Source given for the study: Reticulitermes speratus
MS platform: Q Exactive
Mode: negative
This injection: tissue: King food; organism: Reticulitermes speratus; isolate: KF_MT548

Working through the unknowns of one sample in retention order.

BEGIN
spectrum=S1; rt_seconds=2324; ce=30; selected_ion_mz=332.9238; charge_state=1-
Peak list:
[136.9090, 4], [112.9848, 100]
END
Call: Likely inorganic or metal-containing ion.

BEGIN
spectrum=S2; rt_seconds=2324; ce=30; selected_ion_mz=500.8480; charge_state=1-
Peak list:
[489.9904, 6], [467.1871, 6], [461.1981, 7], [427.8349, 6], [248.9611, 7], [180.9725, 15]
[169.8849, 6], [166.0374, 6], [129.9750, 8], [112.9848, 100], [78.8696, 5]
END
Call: Likely inorganic or metal-containing ion.

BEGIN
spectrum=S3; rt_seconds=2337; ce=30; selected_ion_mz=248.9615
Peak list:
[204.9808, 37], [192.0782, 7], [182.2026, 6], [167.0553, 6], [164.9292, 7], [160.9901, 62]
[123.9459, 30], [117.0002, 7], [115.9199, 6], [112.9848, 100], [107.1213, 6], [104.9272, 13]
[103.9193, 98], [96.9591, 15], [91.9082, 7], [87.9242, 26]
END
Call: Likely inorganic or metal-containing ion.

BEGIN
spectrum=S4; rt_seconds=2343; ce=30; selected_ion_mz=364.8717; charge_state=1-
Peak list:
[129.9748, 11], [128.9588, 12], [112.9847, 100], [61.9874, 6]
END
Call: Likely inorganic or metal-containing ion.

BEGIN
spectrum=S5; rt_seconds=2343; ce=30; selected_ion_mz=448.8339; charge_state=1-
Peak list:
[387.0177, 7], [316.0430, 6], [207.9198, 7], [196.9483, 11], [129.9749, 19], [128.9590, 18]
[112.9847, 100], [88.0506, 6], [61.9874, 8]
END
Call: Likely inorganic or metal-containing ion.

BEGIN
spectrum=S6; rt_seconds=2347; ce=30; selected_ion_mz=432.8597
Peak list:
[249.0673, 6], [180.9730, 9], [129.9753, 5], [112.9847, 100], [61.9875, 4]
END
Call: Likely inorganic or metal-containing ion.

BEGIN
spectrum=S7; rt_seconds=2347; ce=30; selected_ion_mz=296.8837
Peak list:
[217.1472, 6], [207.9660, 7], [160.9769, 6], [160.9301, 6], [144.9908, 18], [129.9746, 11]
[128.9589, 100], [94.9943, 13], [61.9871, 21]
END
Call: Likely inorganic or metal-containing ion.

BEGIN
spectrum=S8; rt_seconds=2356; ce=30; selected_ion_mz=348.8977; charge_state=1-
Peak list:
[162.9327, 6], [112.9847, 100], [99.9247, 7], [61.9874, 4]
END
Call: Likely inorganic or metal-containing ion.

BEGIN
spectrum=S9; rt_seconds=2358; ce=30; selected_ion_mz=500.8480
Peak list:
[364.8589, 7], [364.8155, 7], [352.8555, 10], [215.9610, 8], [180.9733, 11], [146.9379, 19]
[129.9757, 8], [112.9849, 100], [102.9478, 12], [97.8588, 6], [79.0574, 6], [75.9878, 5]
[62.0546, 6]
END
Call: Likely inorganic or metal-containing ion.

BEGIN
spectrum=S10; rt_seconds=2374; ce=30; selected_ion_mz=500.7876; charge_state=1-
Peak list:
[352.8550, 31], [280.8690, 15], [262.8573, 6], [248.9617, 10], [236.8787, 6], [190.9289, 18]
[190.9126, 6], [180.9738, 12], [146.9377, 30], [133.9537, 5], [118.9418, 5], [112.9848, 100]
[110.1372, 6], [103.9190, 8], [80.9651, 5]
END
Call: Likely inorganic or metal-containing ion.

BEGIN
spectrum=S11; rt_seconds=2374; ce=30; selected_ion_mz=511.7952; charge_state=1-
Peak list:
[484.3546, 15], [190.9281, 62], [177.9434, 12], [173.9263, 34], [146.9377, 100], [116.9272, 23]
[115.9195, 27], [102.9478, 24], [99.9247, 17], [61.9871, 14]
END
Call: Likely inorganic or metal-containing ion.

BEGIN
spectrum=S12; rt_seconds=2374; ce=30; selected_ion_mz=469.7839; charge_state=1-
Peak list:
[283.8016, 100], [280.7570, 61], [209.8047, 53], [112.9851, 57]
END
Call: Likely inorganic or metal-containing ion.

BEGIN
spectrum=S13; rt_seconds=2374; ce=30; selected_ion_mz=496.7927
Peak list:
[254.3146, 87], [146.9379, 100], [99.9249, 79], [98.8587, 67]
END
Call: Likely inorganic or metal-containing ion.

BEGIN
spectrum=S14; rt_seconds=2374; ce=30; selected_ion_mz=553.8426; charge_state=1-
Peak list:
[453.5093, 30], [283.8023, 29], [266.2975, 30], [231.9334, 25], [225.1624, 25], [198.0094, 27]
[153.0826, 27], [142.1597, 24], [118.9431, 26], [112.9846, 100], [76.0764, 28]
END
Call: Likely inorganic or metal-containing ion. This scan alone may not settle the call.

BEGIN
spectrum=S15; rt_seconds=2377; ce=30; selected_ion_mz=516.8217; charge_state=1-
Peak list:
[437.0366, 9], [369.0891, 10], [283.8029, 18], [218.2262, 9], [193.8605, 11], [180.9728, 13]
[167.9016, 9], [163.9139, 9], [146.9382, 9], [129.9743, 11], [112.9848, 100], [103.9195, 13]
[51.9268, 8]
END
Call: Likely inorganic or metal-containing ion.

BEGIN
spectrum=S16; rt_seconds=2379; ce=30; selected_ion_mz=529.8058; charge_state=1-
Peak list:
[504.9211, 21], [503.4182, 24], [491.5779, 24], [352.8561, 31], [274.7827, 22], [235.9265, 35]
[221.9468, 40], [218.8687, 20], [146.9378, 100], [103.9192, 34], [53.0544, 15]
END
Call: Likely inorganic or metal-containing ion.

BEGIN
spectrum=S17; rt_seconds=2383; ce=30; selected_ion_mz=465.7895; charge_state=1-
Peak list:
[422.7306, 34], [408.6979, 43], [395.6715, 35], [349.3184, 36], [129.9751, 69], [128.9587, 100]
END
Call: Likely inorganic or metal-containing ion. The spectrum may be mixed.

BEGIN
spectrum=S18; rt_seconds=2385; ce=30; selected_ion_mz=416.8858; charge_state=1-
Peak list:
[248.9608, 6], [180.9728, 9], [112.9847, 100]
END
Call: Reads as salt cluster ion (C6H6O12Na3K2-).

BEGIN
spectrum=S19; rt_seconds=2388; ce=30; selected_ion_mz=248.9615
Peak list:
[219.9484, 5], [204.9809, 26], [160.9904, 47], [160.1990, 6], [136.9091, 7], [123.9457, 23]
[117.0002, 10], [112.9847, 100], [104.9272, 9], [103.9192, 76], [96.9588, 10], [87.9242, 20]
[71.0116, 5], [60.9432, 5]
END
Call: Likely inorganic or metal-containing ion.

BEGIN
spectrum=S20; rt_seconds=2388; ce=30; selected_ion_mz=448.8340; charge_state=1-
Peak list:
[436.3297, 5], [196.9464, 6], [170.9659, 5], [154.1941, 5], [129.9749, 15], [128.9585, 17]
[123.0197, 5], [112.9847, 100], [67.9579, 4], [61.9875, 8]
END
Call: Likely inorganic or metal-containing ion.

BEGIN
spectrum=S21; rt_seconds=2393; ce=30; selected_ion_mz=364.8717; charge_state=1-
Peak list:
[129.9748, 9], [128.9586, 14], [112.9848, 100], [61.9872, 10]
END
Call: Likely inorganic or metal-containing ion.

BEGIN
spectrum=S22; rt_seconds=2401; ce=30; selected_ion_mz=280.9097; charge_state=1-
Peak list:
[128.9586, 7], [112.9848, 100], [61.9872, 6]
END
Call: Likely inorganic or metal-containing ion.

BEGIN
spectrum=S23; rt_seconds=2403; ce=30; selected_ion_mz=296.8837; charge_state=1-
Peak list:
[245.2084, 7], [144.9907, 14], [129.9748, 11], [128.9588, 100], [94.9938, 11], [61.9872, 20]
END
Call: Likely inorganic or metal-containing ion.

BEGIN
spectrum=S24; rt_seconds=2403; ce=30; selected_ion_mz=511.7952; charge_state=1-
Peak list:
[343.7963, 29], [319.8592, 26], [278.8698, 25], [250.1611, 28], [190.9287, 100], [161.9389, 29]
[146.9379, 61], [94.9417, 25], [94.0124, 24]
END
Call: Likely inorganic or metal-containing ion.

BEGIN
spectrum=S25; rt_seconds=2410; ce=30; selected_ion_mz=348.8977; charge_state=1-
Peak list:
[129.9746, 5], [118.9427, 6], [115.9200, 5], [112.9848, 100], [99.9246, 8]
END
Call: Likely inorganic or metal-containing ion.
